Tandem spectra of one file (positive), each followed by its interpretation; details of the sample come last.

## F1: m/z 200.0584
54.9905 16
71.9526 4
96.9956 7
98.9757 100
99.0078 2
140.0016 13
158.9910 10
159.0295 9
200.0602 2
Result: Probably not a sample metabolite as such: calcium adduct ion, CaC7H14NO3+. Estimated probability 0.58. RT 3.0 min.

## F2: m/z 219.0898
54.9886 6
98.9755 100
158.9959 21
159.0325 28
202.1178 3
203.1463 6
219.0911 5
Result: Reads as metal adduct ion. Estimated probability 0.71. RT 3.0 min.

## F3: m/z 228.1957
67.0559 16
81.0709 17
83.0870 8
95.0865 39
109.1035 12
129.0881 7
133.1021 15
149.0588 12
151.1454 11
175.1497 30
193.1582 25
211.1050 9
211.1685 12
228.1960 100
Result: Composition C13H26NO2+; not identified further. A better scan would help confirm this. RT 3.0 min.

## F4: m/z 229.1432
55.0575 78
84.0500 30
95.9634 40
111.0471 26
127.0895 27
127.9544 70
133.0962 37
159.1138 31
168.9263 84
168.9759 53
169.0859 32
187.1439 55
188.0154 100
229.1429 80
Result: Tentative composition C12H21O4+. This spectrum alone may not be enough to confirm it. Much of the strong signal is not assigned to this ion. RT 3.1 min.

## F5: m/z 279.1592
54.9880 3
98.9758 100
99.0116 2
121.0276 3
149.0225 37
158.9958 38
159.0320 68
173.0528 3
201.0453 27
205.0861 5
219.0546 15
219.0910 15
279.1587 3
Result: Probably not a sample metabolite as such: calcium adduct ion, CaC10H27N2O4+. Estimated probability 0.73. RT 3.1 min.

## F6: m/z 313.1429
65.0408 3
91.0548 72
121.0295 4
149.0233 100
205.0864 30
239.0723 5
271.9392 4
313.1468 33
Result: [M+H]+ of C19H20O4; probably Benzyl butyl phthalate, CCCCOC(=O)c1ccccc1C(=O)OCc1ccccc1 or a near isomer. Class: Benzene and substituted derivatives. Estimated probability 0.81. RT 3.1 min.
Peaks: 91.0548 C7H7+ | 149.0233 C8H5O3+ | 205.0864 C12H13O3+ | 313.1468 C19H21O4+ (precursor)
Candidates for C19H20O4 [M+H]+, with the chance of each: 0.45 Benzyl butyl phthalate, CCCCOC(=O)c1ccccc1C(=O)OCc1ccccc1 | 0.55 other

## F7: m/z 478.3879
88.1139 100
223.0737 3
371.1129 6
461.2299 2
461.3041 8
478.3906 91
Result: Tentative composition C29H52NO4+. A better scan would help confirm this. RT 3.2 min.

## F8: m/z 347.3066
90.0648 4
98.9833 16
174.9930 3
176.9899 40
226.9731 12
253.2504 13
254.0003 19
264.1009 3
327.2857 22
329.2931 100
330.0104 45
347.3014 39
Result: Tentative composition C22H39N2O+. A better scan would help confirm this. RT 3.2 min.

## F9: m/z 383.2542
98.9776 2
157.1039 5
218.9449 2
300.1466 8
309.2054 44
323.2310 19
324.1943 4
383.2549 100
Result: Tentative composition C20H40KO4+. This ion alone may not settle the call. RT 3.2 min.

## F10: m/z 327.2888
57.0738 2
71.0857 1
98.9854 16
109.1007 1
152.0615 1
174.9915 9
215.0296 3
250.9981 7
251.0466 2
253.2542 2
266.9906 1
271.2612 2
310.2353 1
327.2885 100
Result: Tentative composition C20H39O3+. This ion alone may not settle the call. RT 3.3 min.

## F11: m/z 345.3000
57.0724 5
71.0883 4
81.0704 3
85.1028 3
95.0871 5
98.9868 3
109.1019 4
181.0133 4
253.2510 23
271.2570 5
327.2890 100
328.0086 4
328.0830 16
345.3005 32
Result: C20H41O4+; most likely C20H40O4 as [M+H]+. No structure assigned. A better scan would help confirm this. Estimated probability 0.74. RT 3.3 min.
Peaks: 327.2890 C20H39O3+ (loss of H2O) | 345.3005 C20H41O4+ (precursor)

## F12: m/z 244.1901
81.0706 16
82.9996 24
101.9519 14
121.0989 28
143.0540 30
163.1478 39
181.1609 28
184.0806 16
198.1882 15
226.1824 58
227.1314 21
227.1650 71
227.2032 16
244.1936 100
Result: Not annotated. RT 3.3 min.

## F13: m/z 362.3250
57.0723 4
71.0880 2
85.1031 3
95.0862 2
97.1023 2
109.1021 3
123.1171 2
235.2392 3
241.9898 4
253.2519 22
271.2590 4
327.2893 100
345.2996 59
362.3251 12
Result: Likely the lipid MG 17:0 (C20H40O4, [M+NH4]+). Estimated probability 0.83. RT 3.3 min.
Peaks: 253.2519 C17H33O+ | 327.2893 C20H39O3+ (loss of H2O + NH3) | 345.2996 C20H41O4+ (loss of NH3) | 362.3251 C20H44NO4+ (precursor)

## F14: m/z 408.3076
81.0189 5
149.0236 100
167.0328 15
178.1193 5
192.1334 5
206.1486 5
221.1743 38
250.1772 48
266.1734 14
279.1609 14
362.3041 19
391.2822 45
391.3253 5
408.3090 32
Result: Mass differences fit NH3 to 391.2822. Tentative formulas, best first: C22H43NNaO4+ 0.21. RT 3.3 min.

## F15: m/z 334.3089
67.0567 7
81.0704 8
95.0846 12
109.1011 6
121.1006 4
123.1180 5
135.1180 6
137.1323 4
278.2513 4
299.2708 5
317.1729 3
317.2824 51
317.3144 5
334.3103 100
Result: Composition C22H40NO+; not identified further. A better scan would help confirm this. RT 3.4 min.

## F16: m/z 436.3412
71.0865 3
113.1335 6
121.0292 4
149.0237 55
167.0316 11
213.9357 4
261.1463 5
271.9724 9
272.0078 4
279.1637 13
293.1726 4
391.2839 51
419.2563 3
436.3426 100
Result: C26H46NO4+; most likely C26H42O4 as [M+NH4]+. No structure assigned. Class: Benzene and substituted derivatives. A better scan would help confirm this. Estimated probability 0.83. RT 3.5 min.
Peaks: 71.0865 C5H11+ | 121.0292 C7H5O2+ | 149.0237 C8H5O3+ | 391.2839 C24H39O4+ (loss of C2H7N) | 436.3426 C26H46NO4+ (precursor)

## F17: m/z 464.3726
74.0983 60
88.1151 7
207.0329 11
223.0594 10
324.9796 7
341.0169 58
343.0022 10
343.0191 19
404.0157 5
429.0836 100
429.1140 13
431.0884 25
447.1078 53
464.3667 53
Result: Reads as siloxane background ion. Estimated probability 0.95. RT 3.7 min.

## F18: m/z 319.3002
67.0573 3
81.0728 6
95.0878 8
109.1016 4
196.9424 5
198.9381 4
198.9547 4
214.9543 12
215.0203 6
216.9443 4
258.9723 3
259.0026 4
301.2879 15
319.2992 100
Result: Composition C22H39O+; not identified further. A better scan would help confirm this. RT 3.9 min.

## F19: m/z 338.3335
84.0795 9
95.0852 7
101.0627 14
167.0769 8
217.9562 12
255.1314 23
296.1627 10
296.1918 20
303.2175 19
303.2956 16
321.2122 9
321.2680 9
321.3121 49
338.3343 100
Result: Mass differences fit H2O + NH3 to 303.2956. Fragments with one fitting formula: 95.0852 C7H11+. RT 3.9 min.

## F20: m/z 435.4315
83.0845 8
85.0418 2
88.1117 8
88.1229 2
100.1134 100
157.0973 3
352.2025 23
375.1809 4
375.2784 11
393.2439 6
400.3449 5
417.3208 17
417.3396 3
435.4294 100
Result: Tentative composition C28H55N2O+. A better scan would help confirm this. RT 3.9 min.

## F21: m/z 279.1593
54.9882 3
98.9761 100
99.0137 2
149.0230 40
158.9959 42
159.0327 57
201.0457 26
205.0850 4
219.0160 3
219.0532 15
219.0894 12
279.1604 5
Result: Probably not a sample metabolite as such: calcium adduct ion, CaC10H27N2O4+. Estimated probability 0.73. RT 4.0 min.

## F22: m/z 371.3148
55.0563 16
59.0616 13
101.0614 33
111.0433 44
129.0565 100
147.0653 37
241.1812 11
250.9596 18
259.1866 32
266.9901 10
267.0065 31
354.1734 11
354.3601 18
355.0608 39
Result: Fragments with one fitting formula: 147.0653 C6H11O4+. RT 4.0 min.

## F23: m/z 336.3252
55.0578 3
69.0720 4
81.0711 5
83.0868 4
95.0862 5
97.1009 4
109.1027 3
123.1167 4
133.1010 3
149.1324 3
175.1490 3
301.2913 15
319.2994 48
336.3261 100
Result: Composition C22H42NO+; not identified further. A better scan would help confirm this. Estimated probability 0.97. RT 4.0 min.
Peaks: 95.0862 C7H11+ | 97.1009 C7H13+ | 123.1167 C9H15+ | 133.1010 C10H13+ | 149.1324 C11H17+ | 175.1490 C13H19+ | 319.2994 C22H39O+ (loss of NH3) | 336.3261 C22H42NO+ (precursor)

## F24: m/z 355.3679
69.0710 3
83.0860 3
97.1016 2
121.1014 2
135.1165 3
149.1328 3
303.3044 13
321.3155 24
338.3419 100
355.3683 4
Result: Tentative composition C22H47N2O+. Estimated probability 0.81. RT 4.5 min.
Peaks: 338.3419 C22H44NO+ (loss of NH3) | 355.3683 C22H47N2O+ (precursor)

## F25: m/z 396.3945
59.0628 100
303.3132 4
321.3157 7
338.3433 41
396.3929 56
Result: Tentative composition C24H50N3O+. This ion alone may not settle the call. Much of the strong signal is not assigned to this ion. RT 4.5 min.

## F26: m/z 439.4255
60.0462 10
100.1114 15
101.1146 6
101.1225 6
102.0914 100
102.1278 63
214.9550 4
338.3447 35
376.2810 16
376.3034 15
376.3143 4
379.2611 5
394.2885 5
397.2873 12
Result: Fragments with one fitting formula: 102.1278 C6H16N+, 102.0914 C5H12NO+, 100.1114 C6H14N+. RT 4.6 min.

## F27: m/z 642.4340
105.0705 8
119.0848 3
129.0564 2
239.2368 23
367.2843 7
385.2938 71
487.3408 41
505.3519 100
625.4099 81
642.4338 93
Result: Tentative formulas, best first: C38H60NO7+ 0.63. Assuming C38H60NO7+: main product ions: 625.4099 C38H57O7+, 505.3519 C30H49O6+, 487.3408 C30H47O5+, 385.2938 C22H41O5+, 367.2843 C22H39O4+, 239.2368 C16H31O+, 105.0705 C8H9+. RT 4.7 min.

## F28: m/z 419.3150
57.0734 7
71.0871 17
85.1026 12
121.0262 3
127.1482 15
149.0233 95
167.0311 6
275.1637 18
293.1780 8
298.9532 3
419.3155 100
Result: Tentative composition C26H43O4+. This ion alone may not settle the call. Estimated probability 0.89. RT 4.8 min.
Peaks: 127.1482 C9H19+ | 149.0233 C8H5O3+ | 275.1637 C17H23O3+ | 419.3155 C26H43O4+ (precursor)

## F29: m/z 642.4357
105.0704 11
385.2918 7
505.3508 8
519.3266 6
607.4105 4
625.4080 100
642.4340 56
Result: Tentative composition C38H60NO7+. Estimated probability 0.51. RT 5.0 min.
Peaks: 105.0704 C8H9+ | 505.3508 C30H49O6+ | 625.4080 C38H57O7+ (loss of NH3) | 642.4340 C38H60NO7+ (precursor)
Candidates for C38H56O7 [M+NH4]+, with the chance of each: 0.10 CCCCCCCCCCCCCCCC(=O)OCC(O)C1OC(c2ccc(C)cc2)OC2COC(c3ccc(C)cc3)OC21 (in silico) | 0.90 other

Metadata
Source given for the study: Homo sapiens
Title: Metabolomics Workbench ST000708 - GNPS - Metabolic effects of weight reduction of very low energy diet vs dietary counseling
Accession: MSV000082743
